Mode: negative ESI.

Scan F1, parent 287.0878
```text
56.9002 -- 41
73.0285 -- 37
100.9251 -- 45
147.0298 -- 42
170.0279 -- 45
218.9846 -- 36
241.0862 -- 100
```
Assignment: Ion formula probably C11H15N2O7-. This scan alone may not settle the call. RT 121 s. Energy setting: 40.

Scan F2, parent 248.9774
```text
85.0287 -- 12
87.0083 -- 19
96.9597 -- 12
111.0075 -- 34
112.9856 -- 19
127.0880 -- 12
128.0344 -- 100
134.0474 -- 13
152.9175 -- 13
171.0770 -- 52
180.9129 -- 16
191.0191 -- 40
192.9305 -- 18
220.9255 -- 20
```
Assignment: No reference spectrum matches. Formula: undetermined. The spectrum may be mixed. RT 120 s. Energy setting: 40.

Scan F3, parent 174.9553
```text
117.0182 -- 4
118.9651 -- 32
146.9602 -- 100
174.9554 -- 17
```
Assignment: Reads as inorganic or metal-containing ion. Estimated probability 0.80. RT 120 s. Energy setting: 40.

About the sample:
Species: Triticum aestivum
Instrument: Thermo Q Exactive HF-X Orbitrap
Method: negative polarity, C18
Material: grain
Strain: Zhoumai 22
Extract: 80% methanol
Sample metadata: cultivar: ZM22; sample source: wheat grains
Project: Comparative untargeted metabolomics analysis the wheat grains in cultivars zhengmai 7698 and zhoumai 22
